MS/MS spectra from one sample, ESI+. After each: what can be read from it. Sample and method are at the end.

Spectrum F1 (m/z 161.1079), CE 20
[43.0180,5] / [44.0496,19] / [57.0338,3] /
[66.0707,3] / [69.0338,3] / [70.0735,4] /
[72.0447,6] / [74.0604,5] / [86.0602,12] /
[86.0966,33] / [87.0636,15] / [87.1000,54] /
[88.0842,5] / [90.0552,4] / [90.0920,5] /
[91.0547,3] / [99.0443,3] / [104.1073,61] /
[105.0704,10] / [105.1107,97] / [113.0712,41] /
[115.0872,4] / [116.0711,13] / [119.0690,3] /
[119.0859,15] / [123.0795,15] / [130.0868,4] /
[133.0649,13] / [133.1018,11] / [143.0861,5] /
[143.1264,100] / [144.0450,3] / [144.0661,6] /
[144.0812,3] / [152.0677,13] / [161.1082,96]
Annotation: The ion is C10H13N2+. This scan alone may not settle the call.

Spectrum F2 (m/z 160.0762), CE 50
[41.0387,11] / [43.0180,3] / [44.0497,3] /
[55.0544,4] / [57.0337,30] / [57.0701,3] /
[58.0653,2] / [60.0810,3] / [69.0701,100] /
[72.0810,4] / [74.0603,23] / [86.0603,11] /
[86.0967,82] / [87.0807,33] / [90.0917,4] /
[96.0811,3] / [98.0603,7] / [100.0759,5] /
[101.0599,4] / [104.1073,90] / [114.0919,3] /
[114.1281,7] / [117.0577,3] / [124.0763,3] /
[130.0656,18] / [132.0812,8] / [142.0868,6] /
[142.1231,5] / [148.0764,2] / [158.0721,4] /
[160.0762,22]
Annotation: Best ion formula, uncertain: C10H10NO+.

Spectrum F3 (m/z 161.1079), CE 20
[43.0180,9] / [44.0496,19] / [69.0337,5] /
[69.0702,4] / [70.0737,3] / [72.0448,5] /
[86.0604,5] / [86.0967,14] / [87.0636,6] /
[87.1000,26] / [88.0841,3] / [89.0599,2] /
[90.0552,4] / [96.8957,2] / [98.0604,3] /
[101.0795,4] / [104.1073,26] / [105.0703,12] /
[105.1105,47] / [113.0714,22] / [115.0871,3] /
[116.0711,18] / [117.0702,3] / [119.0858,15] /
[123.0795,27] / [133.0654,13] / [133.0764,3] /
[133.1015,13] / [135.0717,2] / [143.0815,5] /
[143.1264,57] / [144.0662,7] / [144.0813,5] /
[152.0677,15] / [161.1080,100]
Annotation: The ion is C10H13N2+. This scan alone may not settle the call.

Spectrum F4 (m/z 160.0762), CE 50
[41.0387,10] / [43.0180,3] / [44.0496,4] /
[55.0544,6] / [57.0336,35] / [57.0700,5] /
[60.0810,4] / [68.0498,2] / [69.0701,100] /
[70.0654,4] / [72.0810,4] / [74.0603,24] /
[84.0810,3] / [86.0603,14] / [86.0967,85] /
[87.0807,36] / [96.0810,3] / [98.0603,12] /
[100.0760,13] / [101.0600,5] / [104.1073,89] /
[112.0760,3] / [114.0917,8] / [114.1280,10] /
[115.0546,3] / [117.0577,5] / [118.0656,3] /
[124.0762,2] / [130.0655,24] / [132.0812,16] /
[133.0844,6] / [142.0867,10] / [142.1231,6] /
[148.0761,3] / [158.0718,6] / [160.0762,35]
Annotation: Best ion formula, uncertain: C10H10NO+.

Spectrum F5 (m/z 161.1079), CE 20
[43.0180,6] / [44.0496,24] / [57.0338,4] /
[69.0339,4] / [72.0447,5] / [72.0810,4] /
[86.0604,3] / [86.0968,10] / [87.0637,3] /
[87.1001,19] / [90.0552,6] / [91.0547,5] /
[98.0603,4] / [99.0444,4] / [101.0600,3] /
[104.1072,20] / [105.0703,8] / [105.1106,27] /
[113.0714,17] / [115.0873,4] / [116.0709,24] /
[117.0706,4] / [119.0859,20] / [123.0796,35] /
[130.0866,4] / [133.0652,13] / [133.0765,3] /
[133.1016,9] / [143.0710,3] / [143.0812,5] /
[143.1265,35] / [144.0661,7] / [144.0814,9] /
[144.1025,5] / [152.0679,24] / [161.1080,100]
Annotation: Best ion formula, uncertain: C10H13N2+.

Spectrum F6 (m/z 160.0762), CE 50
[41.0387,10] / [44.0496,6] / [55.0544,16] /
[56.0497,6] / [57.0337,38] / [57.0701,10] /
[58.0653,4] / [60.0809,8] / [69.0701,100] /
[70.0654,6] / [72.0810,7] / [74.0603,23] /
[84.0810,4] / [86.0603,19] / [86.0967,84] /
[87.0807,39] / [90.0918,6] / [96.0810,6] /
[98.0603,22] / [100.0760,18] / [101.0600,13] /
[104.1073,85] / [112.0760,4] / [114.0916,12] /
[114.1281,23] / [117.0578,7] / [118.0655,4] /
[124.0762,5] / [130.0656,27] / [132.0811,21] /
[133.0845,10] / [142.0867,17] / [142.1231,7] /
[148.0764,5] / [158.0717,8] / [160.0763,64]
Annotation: Best ion formula, uncertain: C10H10NO+.

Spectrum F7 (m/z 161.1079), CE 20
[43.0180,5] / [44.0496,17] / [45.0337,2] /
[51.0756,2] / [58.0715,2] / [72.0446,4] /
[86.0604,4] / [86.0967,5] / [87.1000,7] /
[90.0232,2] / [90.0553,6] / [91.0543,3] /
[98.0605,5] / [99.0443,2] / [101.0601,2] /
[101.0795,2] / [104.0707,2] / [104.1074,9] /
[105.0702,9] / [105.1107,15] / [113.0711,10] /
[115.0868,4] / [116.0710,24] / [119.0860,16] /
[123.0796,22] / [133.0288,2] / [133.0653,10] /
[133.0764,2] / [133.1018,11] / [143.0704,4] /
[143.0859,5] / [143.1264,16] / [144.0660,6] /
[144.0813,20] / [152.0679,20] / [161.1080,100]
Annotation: Ion C10H13N2+, likely [M+H]+ of C10H12N2; structure open.

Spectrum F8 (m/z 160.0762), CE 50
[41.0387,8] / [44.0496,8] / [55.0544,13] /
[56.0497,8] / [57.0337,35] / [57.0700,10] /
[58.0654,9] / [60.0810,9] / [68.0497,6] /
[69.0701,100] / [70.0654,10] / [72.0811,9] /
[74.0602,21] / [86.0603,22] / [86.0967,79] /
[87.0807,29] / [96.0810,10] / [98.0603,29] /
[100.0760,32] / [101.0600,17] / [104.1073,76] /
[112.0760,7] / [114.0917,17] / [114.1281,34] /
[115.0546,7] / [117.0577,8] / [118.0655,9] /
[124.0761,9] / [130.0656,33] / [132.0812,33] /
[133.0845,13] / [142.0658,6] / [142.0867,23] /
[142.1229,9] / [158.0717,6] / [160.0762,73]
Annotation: Best ion formula, uncertain: C10H10NO+.

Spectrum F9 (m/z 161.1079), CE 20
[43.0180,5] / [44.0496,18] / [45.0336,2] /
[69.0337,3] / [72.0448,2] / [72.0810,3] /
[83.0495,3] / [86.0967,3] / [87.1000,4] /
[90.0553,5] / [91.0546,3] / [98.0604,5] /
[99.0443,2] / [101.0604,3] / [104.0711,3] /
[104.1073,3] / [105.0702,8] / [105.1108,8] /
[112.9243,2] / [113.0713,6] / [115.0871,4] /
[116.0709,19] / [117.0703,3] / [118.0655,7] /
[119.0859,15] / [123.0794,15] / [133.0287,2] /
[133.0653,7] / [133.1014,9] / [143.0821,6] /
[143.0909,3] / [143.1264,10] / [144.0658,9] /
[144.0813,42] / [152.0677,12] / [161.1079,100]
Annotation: Ion C10H13N2+, likely [M+H]+ of C10H12N2; structure open.

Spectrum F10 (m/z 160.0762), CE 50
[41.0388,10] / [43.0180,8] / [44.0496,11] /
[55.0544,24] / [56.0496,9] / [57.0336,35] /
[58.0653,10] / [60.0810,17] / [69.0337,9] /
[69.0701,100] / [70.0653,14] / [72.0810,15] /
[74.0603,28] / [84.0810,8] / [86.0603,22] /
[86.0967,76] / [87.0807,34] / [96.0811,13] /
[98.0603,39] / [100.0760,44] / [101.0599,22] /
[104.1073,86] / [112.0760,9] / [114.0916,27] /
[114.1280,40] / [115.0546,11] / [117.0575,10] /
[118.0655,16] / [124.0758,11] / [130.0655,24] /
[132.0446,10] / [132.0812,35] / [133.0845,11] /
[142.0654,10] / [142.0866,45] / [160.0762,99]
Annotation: The ion is C10H10NO+. This scan alone may not settle the call.

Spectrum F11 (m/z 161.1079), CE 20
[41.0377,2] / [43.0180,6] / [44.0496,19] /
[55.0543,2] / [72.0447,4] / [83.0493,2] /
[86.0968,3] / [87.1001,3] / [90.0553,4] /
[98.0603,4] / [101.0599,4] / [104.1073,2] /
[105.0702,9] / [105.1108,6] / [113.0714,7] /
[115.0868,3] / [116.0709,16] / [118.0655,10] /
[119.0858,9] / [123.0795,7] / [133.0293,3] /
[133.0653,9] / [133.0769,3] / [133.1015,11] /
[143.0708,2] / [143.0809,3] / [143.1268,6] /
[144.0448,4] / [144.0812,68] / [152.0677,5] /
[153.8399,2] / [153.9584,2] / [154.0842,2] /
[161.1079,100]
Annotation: Ion C10H13N2+, likely [M+H]+ of C10H12N2; structure open.
Peaks:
- m/z 161.1079 C10H13N2+ precursor
- m/z 144.0812 C10H10N+ (NH3 lost)
- m/z 119.0858 C9H11+ (CH2N2 lost)
- m/z 118.0655 C8H8N+ (C2H5N lost)
- m/z 105.0702 C8H9+ (C2H4N2 lost)
- m/z 44.0496 C2H6N+

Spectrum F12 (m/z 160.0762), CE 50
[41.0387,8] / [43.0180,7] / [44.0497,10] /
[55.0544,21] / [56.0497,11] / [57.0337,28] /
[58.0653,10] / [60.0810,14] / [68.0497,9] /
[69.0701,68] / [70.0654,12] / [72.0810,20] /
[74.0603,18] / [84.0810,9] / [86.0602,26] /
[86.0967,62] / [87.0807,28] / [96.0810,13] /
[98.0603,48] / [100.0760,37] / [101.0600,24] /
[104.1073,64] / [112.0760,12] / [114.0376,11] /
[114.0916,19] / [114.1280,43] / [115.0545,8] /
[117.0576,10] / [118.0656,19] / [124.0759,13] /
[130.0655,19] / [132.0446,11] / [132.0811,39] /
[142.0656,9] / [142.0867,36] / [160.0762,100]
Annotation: The ion is C10H10NO+. This scan alone may not settle the call.

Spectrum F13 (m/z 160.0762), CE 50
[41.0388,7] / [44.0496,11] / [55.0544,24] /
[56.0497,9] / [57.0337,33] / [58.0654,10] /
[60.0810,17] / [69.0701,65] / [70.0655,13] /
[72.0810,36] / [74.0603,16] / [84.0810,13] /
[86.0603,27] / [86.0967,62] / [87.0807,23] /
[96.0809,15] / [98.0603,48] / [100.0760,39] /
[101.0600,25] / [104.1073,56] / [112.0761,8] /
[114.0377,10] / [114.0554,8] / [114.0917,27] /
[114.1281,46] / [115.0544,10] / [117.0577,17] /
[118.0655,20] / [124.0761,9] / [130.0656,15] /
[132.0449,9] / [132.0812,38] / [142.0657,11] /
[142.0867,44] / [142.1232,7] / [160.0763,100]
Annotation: The ion is C10H10NO+. This scan alone may not settle the call.

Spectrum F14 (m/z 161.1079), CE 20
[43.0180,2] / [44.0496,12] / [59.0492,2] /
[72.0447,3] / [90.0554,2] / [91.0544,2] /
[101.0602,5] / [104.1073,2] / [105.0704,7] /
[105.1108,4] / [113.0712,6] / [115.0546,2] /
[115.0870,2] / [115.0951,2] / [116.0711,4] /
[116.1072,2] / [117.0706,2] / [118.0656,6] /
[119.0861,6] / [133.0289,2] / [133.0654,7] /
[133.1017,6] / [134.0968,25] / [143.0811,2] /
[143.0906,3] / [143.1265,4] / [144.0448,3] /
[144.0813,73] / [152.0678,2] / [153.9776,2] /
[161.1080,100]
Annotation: Ion C10H13N2+, likely [M+H]+ of C10H12N2; structure open.
Peaks:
- m/z 161.1080 C10H13N2+ precursor
- m/z 144.0813 C10H10N+ (NH3 lost)
- m/z 134.0968 C9H12N+ (HCN lost)
- m/z 119.0861 C9H11+ (CH2N2 lost)
- m/z 118.0656 C8H8N+ (C2H5N lost)
- m/z 105.0704 C8H9+ (C2H4N2 lost)
- m/z 44.0496 C2H6N+

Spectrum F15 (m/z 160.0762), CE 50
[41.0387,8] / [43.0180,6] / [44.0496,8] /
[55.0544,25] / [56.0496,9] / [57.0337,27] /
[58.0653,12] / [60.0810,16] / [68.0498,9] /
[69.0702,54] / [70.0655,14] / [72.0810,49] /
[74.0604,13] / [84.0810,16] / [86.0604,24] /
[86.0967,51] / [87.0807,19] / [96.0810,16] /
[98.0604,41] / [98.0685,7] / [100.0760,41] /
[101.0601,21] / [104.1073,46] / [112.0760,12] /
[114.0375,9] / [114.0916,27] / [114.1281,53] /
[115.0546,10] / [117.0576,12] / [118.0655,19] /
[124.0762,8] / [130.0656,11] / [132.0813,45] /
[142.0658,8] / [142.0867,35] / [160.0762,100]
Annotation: The ion is C10H10NO+. This scan alone may not settle the call.

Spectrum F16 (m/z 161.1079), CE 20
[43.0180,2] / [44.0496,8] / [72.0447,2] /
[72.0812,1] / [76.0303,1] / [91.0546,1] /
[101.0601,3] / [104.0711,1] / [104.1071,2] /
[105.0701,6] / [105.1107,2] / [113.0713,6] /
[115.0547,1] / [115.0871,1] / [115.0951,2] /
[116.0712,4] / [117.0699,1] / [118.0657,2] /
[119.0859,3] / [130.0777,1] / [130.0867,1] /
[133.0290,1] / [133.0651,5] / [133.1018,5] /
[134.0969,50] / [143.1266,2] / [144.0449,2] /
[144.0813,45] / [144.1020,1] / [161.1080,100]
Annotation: Ion C10H13N2+, likely [M+H]+ of C10H12N2; structure open.
Peaks:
- m/z 161.1080 C10H13N2+ precursor
- m/z 144.0813 C10H10N+ (NH3 lost)
- m/z 134.0969 C9H12N+ (HCN lost)
- m/z 119.0859 C9H11+ (CH2N2 lost)
- m/z 118.0657 C8H8N+ (C2H5N lost)
- m/z 105.0701 C8H9+ (C2H4N2 lost)
- m/z 44.0496 C2H6N+

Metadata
Instrument: Thermo Orbitrap Exploris 480
Clinical group: ME/CFS patient
Material: feces
Extract: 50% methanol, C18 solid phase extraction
Sample metadata: chromatography: Reversed phase; CORTECS UPLC T3 (50 x 2.1mm, 1.6um); sample source: Fecal sample
Project: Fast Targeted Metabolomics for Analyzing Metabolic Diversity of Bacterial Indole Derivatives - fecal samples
